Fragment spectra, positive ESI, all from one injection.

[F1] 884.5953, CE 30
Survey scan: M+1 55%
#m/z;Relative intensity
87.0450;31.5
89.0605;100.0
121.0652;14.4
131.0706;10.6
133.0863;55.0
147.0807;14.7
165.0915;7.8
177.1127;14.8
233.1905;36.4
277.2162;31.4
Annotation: Tentatively CC(C)(C)CC(C)(C)c1ccc(OCCOCCOCCOCCOCCOCCOCCOCCOCCOCCOCCOCCOCCOCCOCCO)cc1 (C44H82O16, [M+NH4]+). Estimated probability 0.55. tR 8.2 min.
Ranked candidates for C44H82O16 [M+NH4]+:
- CC(C)(C)CC(C)(C)c1ccc(OCCOCCOCCOCCOCCOCCOCCOCCOCCOCCOCCOCCOCCOCCOCCO)cc1 0.55
- other 0.45
Peak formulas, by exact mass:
- 87.0450: C4H7O2+
- 89.0605: C4H9O2+
- 121.0652: C8H9O+
- 131.0706: C6H11O3+
- 133.0863: C6H13O3+
- 147.0807: C10H11O+
- 165.0915: C10H13O2+
- 177.1127: C8H17O4+
- 233.1905: C16H25O+
- 277.2162: C18H29O2+

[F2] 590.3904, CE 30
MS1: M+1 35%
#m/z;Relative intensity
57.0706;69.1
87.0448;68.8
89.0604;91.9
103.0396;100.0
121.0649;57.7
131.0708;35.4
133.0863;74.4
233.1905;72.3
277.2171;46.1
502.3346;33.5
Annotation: C30H56NO10+; most likely C30H52O10 as [M+NH4]+. No structure assigned. Estimated probability 0.90. tR 8.3 min.
Ranked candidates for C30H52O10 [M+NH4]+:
- CC(C)(C)CC(C)(C)c1ccc(OCCOCCOCCOCCOCCOCCOCCOCC(=O)O)cc1 (in silico) 0.19
- CCCCCCCCc1ccc(OCCOCCOCCOCCOCCOCCOCCOCC(=O)O)cc1 0.08
- other 0.73
Peak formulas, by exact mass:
- 57.0706: C4H9+
- 87.0448: C4H7O2+
- 89.0604: C4H9O2+
- 103.0396: C4H7O3+
- 121.0649: C8H9O+
- 131.0708: C6H11O3+
- 133.0863: C6H13O3+
- 233.1905: C16H25O+
- 277.2171: C18H29O2+

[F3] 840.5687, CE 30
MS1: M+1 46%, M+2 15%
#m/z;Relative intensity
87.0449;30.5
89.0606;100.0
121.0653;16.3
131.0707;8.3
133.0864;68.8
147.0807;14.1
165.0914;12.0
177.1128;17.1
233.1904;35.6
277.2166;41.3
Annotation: C42H82NO15+; most likely C42H78O15 as [M+NH4]+. No structure assigned. Estimated probability 0.73. tR 8.4 min.
Ranked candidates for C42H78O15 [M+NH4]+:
- Triton X-100.14, CC(C)(C)CC(C)(C)c1ccc(OCCOCCOCCOCCOCCOCCOCCOCCOCCOCCOCCOCCOCCOCCO)cc1 0.30
- CCCCCCCCc1ccc(OCCOCCOCCOCCOCCOCCOCCOCCOCCOCCOCCOCCOCCOCCO)cc1 0.15
- other 0.55
Peak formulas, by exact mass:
- 87.0449: C4H7O2+
- 89.0606: C4H9O2+
- 121.0653: C8H9O+
- 131.0707: C6H11O3+
- 133.0864: C6H13O3+
- 147.0807: C10H11O+
- 165.0914: C10H13O2+
- 177.1128: C8H17O4+
- 233.1904: C16H25O+
- 277.2166: C18H29O2+

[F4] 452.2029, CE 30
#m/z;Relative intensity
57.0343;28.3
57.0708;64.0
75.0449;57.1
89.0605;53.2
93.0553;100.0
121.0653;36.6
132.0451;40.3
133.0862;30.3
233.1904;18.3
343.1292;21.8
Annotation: No confident match or formula. The spectrum may be mixed. tR 8.4 min.

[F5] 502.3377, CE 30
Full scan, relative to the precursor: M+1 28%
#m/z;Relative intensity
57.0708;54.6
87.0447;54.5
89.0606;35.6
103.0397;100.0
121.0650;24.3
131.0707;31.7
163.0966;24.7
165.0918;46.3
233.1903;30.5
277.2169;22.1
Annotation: Tentatively CC(C)(C)CC(C)(C)c1ccc(OCCOCCOCCOCCOCCOCC(=O)O)cc1 (C26H44O8, [M+NH4]+). Estimated probability 0.55. tR 8.4 min.
Ranked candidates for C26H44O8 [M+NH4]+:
- CC(C)(C)CC(C)(C)c1ccc(OCCOCCOCCOCCOCCOCC(=O)O)cc1 0.55
- CCCCCCCCc1ccc(OCCOCCOCCOCCOCCOCC(=O)O)cc1 0.12
- CCCCCC(C)(C)c1ccc(OCCOCCOCCOCCOCCOCC(=O)O)cc1 0.03
- other 0.30
Peak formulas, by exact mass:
- 57.0708: C4H9+
- 87.0447: C4H7O2+
- 89.0606: C4H9O2+
- 103.0397: C4H7O3+
- 121.0650: C8H9O+
- 131.0707: C6H11O3+
- 163.0966: C7H15O4+
- 165.0918: C10H13O2+
- 233.1903: C16H25O+
- 277.2169: C18H29O2+

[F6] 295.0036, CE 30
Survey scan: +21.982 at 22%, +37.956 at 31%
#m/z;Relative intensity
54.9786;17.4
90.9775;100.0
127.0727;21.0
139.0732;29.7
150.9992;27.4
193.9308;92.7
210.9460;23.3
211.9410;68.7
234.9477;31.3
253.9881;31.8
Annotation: Likely inorganic or metal-containing ion. Estimated probability 0.80. tR 8.5 min.

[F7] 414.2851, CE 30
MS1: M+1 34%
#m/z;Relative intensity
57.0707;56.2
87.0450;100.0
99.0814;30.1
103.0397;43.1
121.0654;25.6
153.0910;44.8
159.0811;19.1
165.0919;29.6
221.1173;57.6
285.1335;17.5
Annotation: C22H40NO6+; most likely C22H36O6 as [M+NH4]+. No structure assigned. Estimated probability 0.87. tR 8.5 min.
Peak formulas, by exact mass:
- 57.0707: C4H9+
- 87.0450: C4H7O2+
- 99.0814: C6H11O+
- 103.0397: C4H7O3+
- 121.0654: C8H9O+
- 153.0910: C9H13O2+
- 159.0811: C11H11O+
- 165.0919: C10H13O2+
- 221.1173: C13H17O3+ (loss of C9H23NO3)
- 285.1335: C14H21O6+ (loss of C8H19N)

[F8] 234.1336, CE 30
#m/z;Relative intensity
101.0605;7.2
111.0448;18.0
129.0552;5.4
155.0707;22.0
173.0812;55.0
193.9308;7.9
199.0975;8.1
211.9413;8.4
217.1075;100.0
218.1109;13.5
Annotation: [M+NH4]+ of C10H16O5; probably Lactone G (AA-DEG), O=C1CCCCC(=O)OCCOCCO1 or a near isomer. Estimated probability 0.80. tR 8.5 min.
Ranked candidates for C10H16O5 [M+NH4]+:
- Lactone G (AA-DEG), O=C1CCCCC(=O)OCCOCCO1 0.41
- other 0.59
Peak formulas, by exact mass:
- 101.0605: C5H9O2+ (loss of C5H11NO3)
- 111.0448: C6H7O2+ (loss of C4H13NO3)
- 129.0552: C6H9O3+ (loss of C4H11NO2)
- 155.0707: C8H11O3+ (loss of C2H9NO2)
- 173.0812: C8H13O4+ (loss of C2H7NO)
- 199.0975: C10H15O4+ (loss of H2O + NH3)
- 217.1075: C10H17O5+ (loss of NH3)

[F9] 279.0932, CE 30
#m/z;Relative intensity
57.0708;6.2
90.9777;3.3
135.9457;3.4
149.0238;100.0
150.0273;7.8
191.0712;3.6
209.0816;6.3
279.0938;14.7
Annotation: Best ion formula, uncertain: C18H16OP+. The call may need more than this one scan. Some main peaks are unassigned, so the spectrum may be mixed. The spectrum may be mixed. tR 8.6 min.

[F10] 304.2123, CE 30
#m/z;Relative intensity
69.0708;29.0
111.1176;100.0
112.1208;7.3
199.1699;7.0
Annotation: Ranked ion formulas (unconfirmed): C15H30NO5+, score 0.51. If C15H30NO5+: peaks explained: 199.1699 C12H23O2+, 111.1176 C8H15+, 69.0708 C5H9+. The spectrum may be mixed. tR 8.6 min.

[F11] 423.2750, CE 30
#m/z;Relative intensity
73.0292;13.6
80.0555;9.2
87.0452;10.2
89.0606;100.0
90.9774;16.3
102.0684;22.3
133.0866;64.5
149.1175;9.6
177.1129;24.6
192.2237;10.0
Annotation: No confident match or formula. tR 8.6 min.

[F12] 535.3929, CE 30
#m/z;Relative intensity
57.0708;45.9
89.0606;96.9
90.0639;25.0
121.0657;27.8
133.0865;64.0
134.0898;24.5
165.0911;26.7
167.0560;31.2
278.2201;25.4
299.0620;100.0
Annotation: No confident match or formula. The spectrum may be mixed. tR 8.8 min.

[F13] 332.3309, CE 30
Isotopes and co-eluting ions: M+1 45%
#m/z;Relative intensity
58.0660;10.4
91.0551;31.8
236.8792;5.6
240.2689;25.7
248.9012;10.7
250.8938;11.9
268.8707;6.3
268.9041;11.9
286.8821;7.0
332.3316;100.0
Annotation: Tentatively Benzyl-dimethyl-tetradecylammonium, CCCCCCCCCCCCCC[N+](C)(C)Cc1ccccc1 or a related isomer (C23H42N, [M]+). tR 8.8 min.

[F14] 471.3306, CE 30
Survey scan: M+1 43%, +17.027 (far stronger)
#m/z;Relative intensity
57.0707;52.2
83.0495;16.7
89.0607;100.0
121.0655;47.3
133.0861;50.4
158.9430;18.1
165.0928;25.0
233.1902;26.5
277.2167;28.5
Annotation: [M+H]+ of C26H46O7, probably CC(C)(C)CC(C)(C)c1ccc(OCCOCCOCCOCCOCCOCCO)cc1. Class: Benzene and substituted derivatives. Estimated probability 0.76. tR 8.8 min.
Ranked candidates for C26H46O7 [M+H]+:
- CC(C)(C)CC(C)(C)c1ccc(OCCOCCOCCOCCOCCOCCO)cc1 0.76
- other 0.24
Peak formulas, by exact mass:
- 57.0707: C4H9+ (*C(C)(C)C)
- 83.0495: C5H7O+
- 121.0655: C8H9O+
- 233.1902: C16H25O+ (*CCOc1ccc(C(C)(C)CC(C)(C)C)cc1)
- 277.2167: C18H29O2+ (*CCOCCOc1ccc(C(C)(C)CC(C)(C)C)cc1)

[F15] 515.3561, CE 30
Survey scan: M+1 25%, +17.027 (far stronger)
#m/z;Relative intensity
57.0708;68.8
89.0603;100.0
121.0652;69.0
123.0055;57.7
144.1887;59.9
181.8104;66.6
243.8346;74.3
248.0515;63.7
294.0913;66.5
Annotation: Best ion formula, uncertain: C28H51O8+. Another ion of the same compound would help confirm this. Some main peaks are unassigned, so the spectrum may be mixed. tR 8.8 min.

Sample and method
Organism listed for the study: Reticulitermes speratus
Instrument: Q Exactive
Sample metadata: organism: Reticulitermes speratus; tissue: Primary king midgut content; isolate: PKMC_MT548; sex: male
